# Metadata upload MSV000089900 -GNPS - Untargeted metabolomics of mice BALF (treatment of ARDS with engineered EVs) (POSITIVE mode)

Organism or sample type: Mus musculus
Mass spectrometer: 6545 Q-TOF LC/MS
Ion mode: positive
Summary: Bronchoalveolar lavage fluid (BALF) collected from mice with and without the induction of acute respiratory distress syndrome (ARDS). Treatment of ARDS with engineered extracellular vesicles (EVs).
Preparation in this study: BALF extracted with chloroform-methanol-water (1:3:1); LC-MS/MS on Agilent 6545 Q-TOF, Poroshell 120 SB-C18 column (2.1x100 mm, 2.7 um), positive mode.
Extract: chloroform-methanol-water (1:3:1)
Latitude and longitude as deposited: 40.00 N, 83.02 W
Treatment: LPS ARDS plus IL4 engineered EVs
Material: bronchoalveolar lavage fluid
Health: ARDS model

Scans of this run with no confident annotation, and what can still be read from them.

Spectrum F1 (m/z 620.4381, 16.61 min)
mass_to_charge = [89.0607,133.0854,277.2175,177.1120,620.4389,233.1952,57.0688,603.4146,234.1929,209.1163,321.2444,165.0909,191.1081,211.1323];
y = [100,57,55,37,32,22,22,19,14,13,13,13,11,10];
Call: Tentatively CCCCCCCCc1ccc(OCCOCCOCCOCCOCCOCCOCCOCCOCCO)cc1 or a related isomer (C32H58O10, [M+NH4]+).
Fragment ions: 620.4389 C32H62NO10+ (precursor) | 603.4146 C32H59O10+ | 321.2444 C20H33O3+ | 277.2175 C18H29O2+ | 211.1323 C12H19O3+ | 191.1081 C12H15O2+ | 177.1120 C8H17O4+ | 165.0909 C10H13O2+ | 133.0854 C6H13O3+ | 89.0607 C4H9O2+
Candidates for C32H58O10 [M+NH4]+, with the chance of each: Igepal CA, CC(C)(C)CC(C)(C)c1ccc(OCCOCCOCCOCCOCCOCCOCCOCCOCCO)cc1: 30% | CCCCCCCCc1ccc(OCCOCCOCCOCCOCCOCCOCCOCCOCCO)cc1: 29% | CC(C)CCCCCc1ccc(OCCOCCOCCOCCOCCOCCOCCOCCOCCO)cc1: 4% | something else: 37%

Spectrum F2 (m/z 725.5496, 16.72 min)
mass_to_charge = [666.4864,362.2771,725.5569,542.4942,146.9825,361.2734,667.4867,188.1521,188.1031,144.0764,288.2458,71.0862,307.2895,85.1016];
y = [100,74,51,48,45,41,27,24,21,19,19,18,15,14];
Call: Formula: undetermined. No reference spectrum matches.

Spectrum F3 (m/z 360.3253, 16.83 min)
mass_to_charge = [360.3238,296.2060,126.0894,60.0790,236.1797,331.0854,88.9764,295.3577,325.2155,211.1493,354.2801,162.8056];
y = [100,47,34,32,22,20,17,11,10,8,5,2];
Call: Ion formula probably C22H43NNaO+. This ion alone may not settle the call.

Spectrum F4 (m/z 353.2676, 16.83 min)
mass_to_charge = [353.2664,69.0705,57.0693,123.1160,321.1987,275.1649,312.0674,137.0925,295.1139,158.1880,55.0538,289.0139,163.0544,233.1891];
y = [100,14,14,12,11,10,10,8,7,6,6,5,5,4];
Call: Ion formula probably C19H38NaO4+. This ion alone may not settle the call.

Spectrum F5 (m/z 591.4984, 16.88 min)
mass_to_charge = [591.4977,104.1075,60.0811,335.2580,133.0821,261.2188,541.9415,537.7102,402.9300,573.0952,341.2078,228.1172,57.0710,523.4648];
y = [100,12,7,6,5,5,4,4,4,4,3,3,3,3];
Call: Formula: undetermined. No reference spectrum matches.

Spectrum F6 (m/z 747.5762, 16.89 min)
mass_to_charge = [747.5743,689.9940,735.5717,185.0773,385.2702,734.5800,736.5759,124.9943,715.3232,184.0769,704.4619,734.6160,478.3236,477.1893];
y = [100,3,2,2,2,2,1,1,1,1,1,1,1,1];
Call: Ion formula probably C41H81NO8P+. The selected precursor is its M+1 isotope peak.

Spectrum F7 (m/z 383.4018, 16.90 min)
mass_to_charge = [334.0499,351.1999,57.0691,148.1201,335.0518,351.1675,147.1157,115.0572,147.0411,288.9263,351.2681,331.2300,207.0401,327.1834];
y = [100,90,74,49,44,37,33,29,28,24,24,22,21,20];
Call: Formula: undetermined. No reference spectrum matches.

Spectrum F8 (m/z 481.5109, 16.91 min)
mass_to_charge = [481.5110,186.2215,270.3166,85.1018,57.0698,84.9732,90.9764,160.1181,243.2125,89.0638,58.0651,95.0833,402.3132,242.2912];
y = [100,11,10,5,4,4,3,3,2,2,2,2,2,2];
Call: Ion formula probably C31H65N2O+. This scan alone may not settle the call.
Fragment ions: 481.5110 C31H65N2O+ (precursor) | 270.3166 C18H40N+ | 186.2215 C12H28N+ | 85.1018 C6H13+ | 58.0651 C3H8N+ | 57.0698 C4H9+
Candidates for C31H64N2O [M+H]+, with the chance of each: 1-dodecyl-3-octadecylurea, CCCCCCCCCCCCCCCCCCNC(=O)NCCCCCCCCCCCC: 27% | something else: 73%

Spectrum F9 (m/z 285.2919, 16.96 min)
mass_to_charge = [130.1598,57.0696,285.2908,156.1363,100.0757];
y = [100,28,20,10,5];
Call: Likely 1,1,3,3-Tetrabutylurea, CCCCN(CCCC)C(O)=[N+](CCCC)CCCC (C17H36N2O, [M+H]+).
Fragment ions: 285.2908 C17H37N2O+ (precursor) | 130.1598 C8H20N+ | 100.0757 C5H10NO+ | 57.0696 C4H9+
Candidates for C17H37N2O [M+H]+, with the chance of each: 1,1,3,3-Tetrabutylurea, CCCCN(CCCC)C(O)=[N+](CCCC)CCCC: 72% | something else: 28%

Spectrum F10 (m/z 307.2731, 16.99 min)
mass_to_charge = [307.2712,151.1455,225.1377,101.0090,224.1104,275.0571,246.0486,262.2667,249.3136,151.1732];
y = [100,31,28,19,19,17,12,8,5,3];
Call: The ion is C17H36N2NaO+. This ion alone may not settle the call.

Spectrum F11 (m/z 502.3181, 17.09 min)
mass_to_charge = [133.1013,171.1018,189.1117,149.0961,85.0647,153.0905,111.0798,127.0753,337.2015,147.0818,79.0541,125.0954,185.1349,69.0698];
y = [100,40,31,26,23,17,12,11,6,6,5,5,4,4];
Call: Likely CCCc1ccc(C2OC(C(O)CO)C3OC(c4ccc(CCC)cc4)OC(CCC)C3O2)cc1 (C29H40O6, [M+NH4]+). Class: Benzene and substituted derivatives.
Fragment ions: 337.2015 C19H29O5+ | 189.1117 C9H17O4+ | 171.1018 C9H15O3+ | 153.0905 C9H13O2+ | 149.0961 C10H13O+ | 147.0818 C10H11O+ | 133.1013 C10H13+ | 127.0753 C7H11O2+ | 111.0798 C7H11O+ | 85.0647 C5H9O+ | 79.0541 C6H7+ | 69.0698 C5H9+
Candidates for C29H40O6 [M+NH4]+, with the chance of each: CCCc1ccc(C2OC(C(O)CO)C3OC(c4ccc(CCC)cc4)OC(CCC)C3O2)cc1: 78% | something else: 22%

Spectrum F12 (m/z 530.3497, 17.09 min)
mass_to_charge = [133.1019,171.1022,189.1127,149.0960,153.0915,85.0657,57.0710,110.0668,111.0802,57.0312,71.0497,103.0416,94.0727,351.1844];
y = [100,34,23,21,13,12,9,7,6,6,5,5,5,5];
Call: C31H48NO6+; most likely C31H44O6 as [M+NH4]+. No structure assigned.
Fragment ions: 189.1127 C9H17O4+ | 171.1022 C9H15O3+ | 153.0915 C9H13O2+ | 149.0960 C10H13O+ | 133.1019 C10H13+ | 111.0802 C7H11O+ | 85.0657 C5H9O+ | 71.0497 C4H7O+ | 57.0710 C4H9+

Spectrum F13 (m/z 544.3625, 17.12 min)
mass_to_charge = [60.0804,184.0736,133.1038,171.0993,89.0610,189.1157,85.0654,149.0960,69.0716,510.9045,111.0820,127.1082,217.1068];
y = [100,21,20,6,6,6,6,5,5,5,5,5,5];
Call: Formula: undetermined. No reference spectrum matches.

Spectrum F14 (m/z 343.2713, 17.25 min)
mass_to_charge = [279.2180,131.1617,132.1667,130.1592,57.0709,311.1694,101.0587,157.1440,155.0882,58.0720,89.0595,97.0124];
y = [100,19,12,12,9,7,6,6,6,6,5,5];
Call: Tentative formulas, best first: C17H35N4O3+ (score 0.08, explains 40%). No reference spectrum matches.

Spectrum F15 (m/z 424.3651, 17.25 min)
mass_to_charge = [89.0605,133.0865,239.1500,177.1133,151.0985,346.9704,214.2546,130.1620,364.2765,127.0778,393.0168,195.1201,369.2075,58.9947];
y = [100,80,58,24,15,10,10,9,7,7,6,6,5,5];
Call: [M+NH4]+ of C22H46O6; probably Laureth-5, CCCCCCCCCCCCOCCOCCOCCOCCOCCO or a near isomer. This scan alone may not settle the call.
Fragment ions: 239.1500 C10H23O6+ | 214.2546 C14H32N+
Candidates for C22H46O6 [M+NH4]+, with the chance of each: Laureth-5, CCCCCCCCCCCCOCCOCCOCCOCCOCCO: 78% | something else: 22%

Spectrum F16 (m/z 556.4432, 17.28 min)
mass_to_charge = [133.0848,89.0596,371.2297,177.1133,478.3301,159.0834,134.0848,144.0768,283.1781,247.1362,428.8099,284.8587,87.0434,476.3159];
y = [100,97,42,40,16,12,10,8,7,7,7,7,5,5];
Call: Ion formula probably C28H62NO9+. This spectrum alone may not be enough to confirm it.
Fragment ions: 371.2297 C16H35O9+ | 177.1133 C8H17O4+ | 89.0596 C4H9O2+ | 87.0434 C4H7O2+
Candidates for C28H58O9 [M+NH4]+, with the chance of each: Octaethylene glycol monododecyl ether, CCCCCCCCCCCCOCCOCCOCCOCCOCCOCCOCCOCCO: 39% | something else: 61%

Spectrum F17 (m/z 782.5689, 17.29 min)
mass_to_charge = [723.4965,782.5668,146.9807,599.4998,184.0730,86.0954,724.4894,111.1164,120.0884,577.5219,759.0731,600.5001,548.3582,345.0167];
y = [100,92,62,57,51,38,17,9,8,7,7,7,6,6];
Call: Likely the lipid PC 34:1 (C42H82NO8P, [M+Na]+).
Fragment ions: 782.5668 C42H82NNaO8P+ (precursor) | 724.4894 C38H72NNaO8P+ | 723.4965 C39H73NaO8P+ | 600.5001 C36H67NNaO4+ | 111.1164 C8H15+

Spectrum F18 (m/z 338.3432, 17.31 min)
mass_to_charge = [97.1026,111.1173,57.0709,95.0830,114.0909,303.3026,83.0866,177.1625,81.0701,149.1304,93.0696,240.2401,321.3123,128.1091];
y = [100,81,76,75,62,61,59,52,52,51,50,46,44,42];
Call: The ion is C22H44NO+. This scan alone may not settle the call.

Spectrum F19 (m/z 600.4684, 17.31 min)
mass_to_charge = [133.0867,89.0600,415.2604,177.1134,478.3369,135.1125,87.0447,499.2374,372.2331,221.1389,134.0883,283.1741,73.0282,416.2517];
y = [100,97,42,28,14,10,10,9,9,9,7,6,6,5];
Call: [M+NH4]+ of C30H62O10; probably Polidocanol, CCCCCCCCCCCCOCCOCCOCCOCCOCCOCCOCCOCCOCCO or a near isomer.
Fragment ions: 416.2517 C17H38NO10+ | 221.1389 C10H21O5+ | 177.1134 C8H17O4+ | 133.0867 C6H13O3+ | 89.0600 C4H9O2+ | 87.0447 C4H7O2+ | 73.0282 C3H5O2+
Candidates for C30H62O10 [M+NH4]+, with the chance of each: Polidocanol, CCCCCCCCCCCCOCCOCCOCCOCCOCCOCCOCCOCCOCCO: 70% | something else: 30%

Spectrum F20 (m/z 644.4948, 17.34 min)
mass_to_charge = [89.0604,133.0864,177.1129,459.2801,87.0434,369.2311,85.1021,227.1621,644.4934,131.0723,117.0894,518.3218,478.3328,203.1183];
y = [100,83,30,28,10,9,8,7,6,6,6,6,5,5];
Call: C32H70NO11+; most likely C32H66O11 as [M+NH4]+. No structure assigned. Class: Organooxygen compounds.
Fragment ions: 644.4934 C32H70NO11+ (precursor) | 459.2801 C20H43O11+ | 177.1129 C8H17O4+ | 133.0864 C6H13O3+ | 89.0604 C4H9O2+ | 87.0434 C4H7O2+ | 85.1021 C6H13+
Candidates for C32H66O11 [M+NH4]+, with the chance of each: CCCCCCCCCCCCOCCOCCOCCOCCOCCOCCOCCOCCOCCOCCO: 37% | CC(C)CC(C)CC(CC(C)C)OCCOCCOCCOCCOCCOCCOCCOCCOCCOCCO: 6% | CCCCCCCCCCC(C)OCCOCCOCCOCCOCCOCCOCCOCCOCCOCCO (in silico): 4% | something else: 53%

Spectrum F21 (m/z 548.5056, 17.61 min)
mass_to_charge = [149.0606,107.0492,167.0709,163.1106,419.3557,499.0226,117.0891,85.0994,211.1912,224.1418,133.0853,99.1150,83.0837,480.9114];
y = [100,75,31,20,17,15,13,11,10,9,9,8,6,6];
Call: [M+NH4]+ of C35H62O3; probably Irganox 1076, CCCCCCCCCCCCCCCCCCOC(=O)CCc1cc(C(C)(C)C)c(O)c(C(C)(C)C)c1 or a near isomer. This scan alone may not settle the call.
Fragment ions: 419.3557 C27H47O3+ | 167.0709 C9H11O3+ | 149.0606 C9H9O2+ | 107.0492 C7H7O+
Candidates for C35H62O3 [M+NH4]+, with the chance of each: Irganox 1076, CCCCCCCCCCCCCCCCCCOC(=O)CCc1cc(C(C)(C)C)c(O)c(C(C)(C)C)c1: 77% | something else: 23%

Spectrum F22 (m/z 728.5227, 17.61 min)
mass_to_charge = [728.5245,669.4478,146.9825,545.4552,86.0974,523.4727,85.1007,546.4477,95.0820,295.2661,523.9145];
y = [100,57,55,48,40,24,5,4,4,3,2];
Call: C38H76NNaO8P+; most likely C38H76NO8P as [M+Na]+. No structure assigned. Class: Glycerophospholipids.
Fragment ions: 728.5245 C38H76NNaO8P+ (precursor) | 669.4478 C35H67NaO8P+ | 546.4477 C32H61NNaO4+ | 146.9825 C2H5NaO4P+ | 86.0974 C5H12N+ | 85.1007 C6H13+

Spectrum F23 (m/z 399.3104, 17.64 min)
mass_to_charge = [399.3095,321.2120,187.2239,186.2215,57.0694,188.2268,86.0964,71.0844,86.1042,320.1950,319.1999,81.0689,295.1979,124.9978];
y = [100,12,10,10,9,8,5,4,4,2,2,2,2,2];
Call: Formula: undetermined. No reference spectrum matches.

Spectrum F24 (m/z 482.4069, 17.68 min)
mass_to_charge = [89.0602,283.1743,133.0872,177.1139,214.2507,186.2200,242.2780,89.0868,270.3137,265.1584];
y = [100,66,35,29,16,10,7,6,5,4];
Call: C25H56NO7+; most likely C25H52O7 as [M+NH4]+. No structure assigned. This scan alone may not settle the call.
Fragment ions: 283.1743 C12H27O7+
Candidates for C25H52O7 [M+NH4]+, with the chance of each: CCCCCCCCCCCCCOCCOCCOCCOCCOCCOCCO: 22% | CCCCCCCCCCCC(C)OCCOCCOCCOCCOCCOCCO (in silico): 6% | something else: 72%

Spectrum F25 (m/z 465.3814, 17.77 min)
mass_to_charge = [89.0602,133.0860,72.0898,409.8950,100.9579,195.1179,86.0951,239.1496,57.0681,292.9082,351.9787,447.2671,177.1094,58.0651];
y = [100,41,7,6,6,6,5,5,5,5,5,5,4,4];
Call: Ion formula probably C25H53O7+. This ion alone may not settle the call.
Fragment ions: 239.1496 C10H23O6+

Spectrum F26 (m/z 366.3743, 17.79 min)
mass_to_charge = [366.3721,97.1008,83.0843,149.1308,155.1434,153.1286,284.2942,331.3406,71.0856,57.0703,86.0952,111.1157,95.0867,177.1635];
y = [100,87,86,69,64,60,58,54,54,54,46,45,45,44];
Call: A weak lead: FA 24:1 amide, C24H47NO, [M+H]+.

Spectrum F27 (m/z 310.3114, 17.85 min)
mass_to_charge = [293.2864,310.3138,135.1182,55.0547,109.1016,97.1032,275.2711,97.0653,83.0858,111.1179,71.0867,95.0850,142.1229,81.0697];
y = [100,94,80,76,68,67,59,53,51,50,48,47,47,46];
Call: Tentative formulas, best first: C20H40NO+ (score 0.85, explains 68%). If right, neutral C20H39NO, [M+H]+. Assuming C20H40NO+: fragment formulas: 293.2864 C20H37O+, 142.1229 C8H16NO+, 135.1182 C10H15+, 111.1179 C8H15+, 109.1016 C8H13+, 97.0653 C6H9O+, 95.0850 C7H11+, 83.0858 C6H11+, 81.0697 C6H9+, 71.0867 C5H11+, 55.0547 C4H7+. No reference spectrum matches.

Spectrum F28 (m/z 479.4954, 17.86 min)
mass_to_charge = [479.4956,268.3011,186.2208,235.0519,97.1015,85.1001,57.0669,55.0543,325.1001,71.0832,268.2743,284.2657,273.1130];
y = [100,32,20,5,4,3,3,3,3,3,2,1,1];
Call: C31H63N2O+; most likely C31H62N2O as [M+H]+. No structure assigned. This scan alone may not settle the call.
Fragment ions: 479.4956 C31H63N2O+ (precursor) | 268.3011 C18H38N+ | 97.1015 C7H13+ | 55.0543 C4H7+
Candidates for C31H62N2O [M+H]+, with the chance of each: CCCCCCCCC=CCCCCCCCCNC(=O)NCCCCCCCCCCCC (in silico): 15% | something else: 85%

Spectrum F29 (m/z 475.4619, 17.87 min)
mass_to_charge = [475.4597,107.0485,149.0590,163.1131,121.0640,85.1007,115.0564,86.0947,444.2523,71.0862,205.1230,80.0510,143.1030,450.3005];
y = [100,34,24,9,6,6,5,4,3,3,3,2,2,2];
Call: Formula: undetermined. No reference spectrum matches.
